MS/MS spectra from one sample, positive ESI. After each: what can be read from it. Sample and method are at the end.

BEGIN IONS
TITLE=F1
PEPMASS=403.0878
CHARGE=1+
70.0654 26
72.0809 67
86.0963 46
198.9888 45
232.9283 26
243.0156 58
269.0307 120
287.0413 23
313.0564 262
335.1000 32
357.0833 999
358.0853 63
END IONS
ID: Neutral losses: CH2O2 to 357.0833. Fragments with one fitting formula: 72.0809 C4H10N+. Formula: undetermined. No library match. RT = 1.2 min

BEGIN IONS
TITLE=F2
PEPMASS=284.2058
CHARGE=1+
57.0703 164 C4H9+
69.0701 146 C5H9+
71.0858 123 C5H11+
73.0286 80 C3H5O2+
81.0699 119 C6H9+
83.0855 114 C6H11+
85.1012 76 C6H13+ loss of C6H17NO6
89.0596 999 C4H9O2+ loss of C8H21NO4
95.0854 90 C7H11+ loss of C5H19NO6
97.1011 102 C7H13+ loss of C5H17NO6
99.0439 312 C5H7O2+ loss of C7H23NO4
121.1011 93 C9H13+ loss of C3H17NO6
126.0911 136
133.0858 561
142.1225 304
177.1124 82
198.0487 87
239.1489 417 C10H23O6+ loss of C2H7N
END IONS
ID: Ion formula probably C12H30NO6+. Estimated probability 0.82. RT = 1.2 min

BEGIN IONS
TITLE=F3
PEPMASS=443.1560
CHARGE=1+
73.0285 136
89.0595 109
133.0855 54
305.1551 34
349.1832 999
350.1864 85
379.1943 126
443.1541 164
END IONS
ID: Fragments with one fitting formula: 89.0595 C4H9O2+, 73.0285 C3H5O2+. Formula: undetermined. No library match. RT = 1.2 min

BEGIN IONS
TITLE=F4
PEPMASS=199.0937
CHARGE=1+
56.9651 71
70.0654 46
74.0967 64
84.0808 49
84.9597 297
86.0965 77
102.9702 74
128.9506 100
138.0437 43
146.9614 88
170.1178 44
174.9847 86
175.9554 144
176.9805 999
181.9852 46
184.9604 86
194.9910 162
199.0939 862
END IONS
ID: Ion formula probably C8H16NaO4+. This ion alone may not settle the call. Some main peaks are unassigned, so the spectrum may be mixed. RT = 1.2 min

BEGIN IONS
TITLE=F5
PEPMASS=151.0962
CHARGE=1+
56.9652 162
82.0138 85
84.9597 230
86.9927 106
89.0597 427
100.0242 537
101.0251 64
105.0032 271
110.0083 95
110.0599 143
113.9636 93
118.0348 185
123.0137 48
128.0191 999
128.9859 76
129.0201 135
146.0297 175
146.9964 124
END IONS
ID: Ion formula C6H15O4+; adduct and structure open. Some main peaks are unassigned, so the spectrum may be mixed. RT = 1.2 min

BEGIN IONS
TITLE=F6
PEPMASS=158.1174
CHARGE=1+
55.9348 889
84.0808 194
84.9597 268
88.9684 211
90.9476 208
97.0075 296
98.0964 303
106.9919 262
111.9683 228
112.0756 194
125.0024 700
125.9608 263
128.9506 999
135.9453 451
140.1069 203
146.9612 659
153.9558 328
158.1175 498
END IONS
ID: Ion formula C8H16NO2+; adduct and structure open. This scan alone may not settle the call. Some main peaks are unassigned, so the spectrum may be mixed. RT = 1.2 min

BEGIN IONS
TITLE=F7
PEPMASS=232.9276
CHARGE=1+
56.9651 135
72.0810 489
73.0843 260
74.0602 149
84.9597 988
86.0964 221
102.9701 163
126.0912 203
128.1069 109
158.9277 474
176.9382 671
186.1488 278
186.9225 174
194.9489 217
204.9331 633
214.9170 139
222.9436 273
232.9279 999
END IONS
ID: Neutral losses: H2O to 214.9170, CO to 204.9331, CH2O2 to 186.9225, C2H2O3 to 158.9277. Formula: undetermined. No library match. RT = 1.2 min

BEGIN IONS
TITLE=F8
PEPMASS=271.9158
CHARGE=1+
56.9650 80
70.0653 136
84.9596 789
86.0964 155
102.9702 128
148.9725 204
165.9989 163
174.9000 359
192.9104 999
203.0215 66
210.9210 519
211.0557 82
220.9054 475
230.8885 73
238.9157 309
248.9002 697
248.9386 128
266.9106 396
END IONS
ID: Likely inorganic or metal-containing ion. Estimated probability 0.80. RT = 1.2 min

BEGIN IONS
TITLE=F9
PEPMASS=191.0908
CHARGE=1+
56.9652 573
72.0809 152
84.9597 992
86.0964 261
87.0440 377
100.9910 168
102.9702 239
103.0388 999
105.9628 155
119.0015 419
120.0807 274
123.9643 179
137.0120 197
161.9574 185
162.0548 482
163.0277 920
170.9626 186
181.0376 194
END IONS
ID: Fragments with one fitting formula: 120.0807 C8H10N+, 103.0388 C4H7O3+, 87.0440 C4H7O2+, 86.0964 C5H12N+, 72.0809 C4H10N+. Formula: undetermined. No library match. RT = 1.3 min

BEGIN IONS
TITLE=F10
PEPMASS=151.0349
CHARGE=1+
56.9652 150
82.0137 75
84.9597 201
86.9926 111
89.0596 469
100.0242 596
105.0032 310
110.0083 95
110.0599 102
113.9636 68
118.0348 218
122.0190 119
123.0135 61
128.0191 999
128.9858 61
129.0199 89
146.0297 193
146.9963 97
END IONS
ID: Likely magnesium adduct ion: MgC5H7N2O2+. This scan alone may not settle the call. Estimated probability 0.77. RT = 1.3 min

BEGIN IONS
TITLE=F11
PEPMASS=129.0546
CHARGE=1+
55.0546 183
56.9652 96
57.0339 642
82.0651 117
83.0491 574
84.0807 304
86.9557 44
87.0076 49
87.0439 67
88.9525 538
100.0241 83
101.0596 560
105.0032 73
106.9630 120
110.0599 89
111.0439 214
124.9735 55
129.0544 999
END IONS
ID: Neutral losses: H2O to 111.0439, CO to 101.0596, CH2O2 to 83.0491, C2H2O3 to 55.0546. Fragments with one fitting formula: 111.0439 C6H7O2+, 101.0596 C5H9O2+, 87.0439 C4H7O2+, 87.0076 C3H3O3+, 83.0491 C5H7O+, 57.0339 C3H5O+, 55.0546 C4H7+. Formula: undetermined. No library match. RT = 1.3 min

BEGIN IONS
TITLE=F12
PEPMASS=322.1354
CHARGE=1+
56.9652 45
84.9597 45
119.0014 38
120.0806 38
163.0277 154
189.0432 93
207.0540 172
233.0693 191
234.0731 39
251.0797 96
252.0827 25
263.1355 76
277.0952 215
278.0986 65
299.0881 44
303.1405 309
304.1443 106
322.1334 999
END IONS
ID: Fragments with one fitting formula: 120.0806 C8H10N+. Formula: undetermined. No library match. RT = 1.3 min

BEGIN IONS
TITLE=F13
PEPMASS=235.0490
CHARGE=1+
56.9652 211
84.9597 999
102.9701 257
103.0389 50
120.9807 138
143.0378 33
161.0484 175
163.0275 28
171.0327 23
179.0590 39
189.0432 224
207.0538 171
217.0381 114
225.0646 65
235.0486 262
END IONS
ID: Likely calcium adduct ion: CaC7H15O6+. Estimated probability 0.77. RT = 1.5 min

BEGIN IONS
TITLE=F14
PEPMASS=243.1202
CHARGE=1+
56.9652 27
70.0654 28
84.0808 21
84.9597 61
86.0965 58
93.0698 42 C7H9+ loss of C3H11NaO5
105.0031 26
121.0647 948 C8H9O+ loss of C2H11NaO4
122.0679 29
123.0915 228
129.1021 37
146.9960 26
191.9406 19
243.1203 999 precursor
END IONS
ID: Ion formula probably C10H20NaO5+. This ion alone may not settle the call. Estimated probability 0.84. RT = 1.5 min

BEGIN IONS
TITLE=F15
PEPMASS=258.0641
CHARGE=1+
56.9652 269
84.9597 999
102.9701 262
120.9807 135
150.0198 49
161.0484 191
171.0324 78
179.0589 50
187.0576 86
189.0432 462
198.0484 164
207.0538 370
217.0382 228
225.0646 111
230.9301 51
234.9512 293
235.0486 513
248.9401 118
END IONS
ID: Likely calcium adduct ion: CaC9H16NO5+. Estimated probability 0.54. RT = 1.5 min

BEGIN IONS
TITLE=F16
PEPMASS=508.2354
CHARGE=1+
227.2008 9
305.1561 371 C12H26NaO7+
306.1603 11
508.2361 999 precursor
END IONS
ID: Ion formula probably C20H39NNaO12+. Estimated probability 0.57. RT = 1.5 min.
Structure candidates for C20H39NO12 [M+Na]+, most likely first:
- CC(=O)NC1C(OCCOCCOCCOCCOCCOCCO)OC(CO)C(O)C1O (in silico) 0.10
- other 0.90

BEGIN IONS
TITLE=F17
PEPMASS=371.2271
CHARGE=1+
70.0654 64
73.0285 59 C3H5O2+
74.0966 96
87.0439 116 C4H7O2+
89.0597 999 C4H9O2+
103.0389 587 C4H7O3+
103.0751 71 C5H11O2+
114.0917 68
116.0702 80
133.0858 612
147.0652 74 C6H11O4+
177.1116 118 C8H17O4+ loss of C8H18O5
211.0253 68
229.0360 229
239.1483 66 C10H23O6+ loss of C6H12O3
279.1411 64
327.2010 56 C14H31O8+ loss of C2H4O
343.1027 126
END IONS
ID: Tentatively Octaethylene glycol, OCCOCCOCCOCCOCCOCCOCCOCCO (C16H34O9, [M+H]+). Class: Organooxygen compounds. Estimated probability 0.69. RT = 1.5 min.
Structure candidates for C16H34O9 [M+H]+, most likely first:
- Octaethylene glycol, OCCOCCOCCOCCOCCOCCOCCOCCO 0.69
- other 0.31

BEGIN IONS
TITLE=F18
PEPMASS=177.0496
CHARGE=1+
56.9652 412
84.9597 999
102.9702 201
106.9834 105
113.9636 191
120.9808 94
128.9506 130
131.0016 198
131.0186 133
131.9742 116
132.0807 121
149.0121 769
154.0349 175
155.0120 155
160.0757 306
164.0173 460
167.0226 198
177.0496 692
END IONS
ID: Formula: undetermined. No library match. RT = 1.6 min

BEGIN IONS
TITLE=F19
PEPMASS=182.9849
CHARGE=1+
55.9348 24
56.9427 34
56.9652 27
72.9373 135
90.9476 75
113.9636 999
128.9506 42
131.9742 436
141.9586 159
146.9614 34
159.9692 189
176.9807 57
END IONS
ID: Likely inorganic or metal-containing ion. Estimated probability 0.80. RT = 1.6 min

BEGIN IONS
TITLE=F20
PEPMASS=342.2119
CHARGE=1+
87.0440 260 C4H7O2+
89.0597 675 C4H9O2+
103.0389 999 C4H7O3+
131.0702 247 C6H11O3+
133.0858 387
147.0651 120 C6H11O4+ loss of C8H21NO4
163.0964 107 C7H15O4+ loss of C7H17NO4
175.0964 148 C8H15O4+ loss of C6H17NO4
177.1121 222 C8H17O4+ loss of C6H15NO4
191.0913 104
204.9332 121
235.0325 79
239.0861 89
251.1487 169 C11H23O6+ loss of C3H9NO2
269.1591 103 C11H25O7+ loss of C3H7NO
279.1432 113 C12H23O7+ loss of C2H9NO
297.1535 664 C12H25O8+ loss of C2H7N
319.0006 80
END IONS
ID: Tentatively CCOC(=O)COCCOCCOCCOCCOCCO or a related isomer (C14H28O8, [M+NH4]+). Estimated probability 0.51. RT = 1.6 min.
Structure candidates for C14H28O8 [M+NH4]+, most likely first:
- CCOC(=O)COCCOCCOCCOCCOCCO 0.42
- other 0.58

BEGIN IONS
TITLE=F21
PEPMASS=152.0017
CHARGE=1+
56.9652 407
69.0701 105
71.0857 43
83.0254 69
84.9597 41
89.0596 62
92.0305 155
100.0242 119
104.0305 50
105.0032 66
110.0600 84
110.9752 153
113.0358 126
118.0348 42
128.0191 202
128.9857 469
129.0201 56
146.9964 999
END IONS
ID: Likely metal adduct ion. Estimated probability 0.70. RT = 1.6 min

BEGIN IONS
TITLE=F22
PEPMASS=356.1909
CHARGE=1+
70.0653 135
73.0286 247 C3H5O2+
84.0444 124
84.9597 106
86.0964 134
87.0440 266 C4H7O2+
89.0596 349 C4H9O2+
103.0388 999 C4H7O3+
103.0751 158 C5H11O2+
110.0712 205
116.0704 159
133.0858 251
147.0654 115 C6H11O4+
223.1548 104 C10H23O5+ loss of C4H7NO4
260.9336 147
265.1281 302 C11H21O7+ loss of C3H9NO2
290.0670 122
339.1031 148
END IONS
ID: Ion formula probably C14H30NO9+. Estimated probability 0.73. RT = 1.6 min.
Structure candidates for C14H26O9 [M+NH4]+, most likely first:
- O=C(O)CCOCCOCCOCCOCCOCCC(=O)O 0.34
- O=C(O)COCCOCCOCCOCC1OCCC(O)C1O 0.16
- other 0.50

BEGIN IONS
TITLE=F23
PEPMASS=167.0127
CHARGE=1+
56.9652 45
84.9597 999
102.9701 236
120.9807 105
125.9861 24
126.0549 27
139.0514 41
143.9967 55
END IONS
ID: Likely inorganic or metal-containing ion. Estimated probability 0.80. RT = 1.6 min

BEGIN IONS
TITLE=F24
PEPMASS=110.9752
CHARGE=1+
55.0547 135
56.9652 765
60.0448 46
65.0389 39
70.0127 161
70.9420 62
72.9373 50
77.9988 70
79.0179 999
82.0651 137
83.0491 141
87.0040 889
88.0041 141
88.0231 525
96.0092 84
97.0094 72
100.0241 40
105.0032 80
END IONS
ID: Formula: undetermined. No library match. RT = 1.6 min

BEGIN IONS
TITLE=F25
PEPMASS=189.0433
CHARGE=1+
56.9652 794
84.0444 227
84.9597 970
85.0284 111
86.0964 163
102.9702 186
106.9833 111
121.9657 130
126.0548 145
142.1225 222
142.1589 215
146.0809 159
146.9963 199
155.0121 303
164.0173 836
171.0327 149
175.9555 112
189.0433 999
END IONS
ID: Likely calcium adduct ion: CaC7H12NONa+. Estimated probability 0.52. RT = 1.6 min

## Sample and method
Organism or sample type: Homo sapiens
MS platform: Q Exactive
Study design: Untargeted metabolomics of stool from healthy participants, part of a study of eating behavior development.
Material: stool
Clinical group: healthy
Method: C18 RP-UHPLC, Q Exactive, positive mode
Extract: ethanol-water (9:1)
Title: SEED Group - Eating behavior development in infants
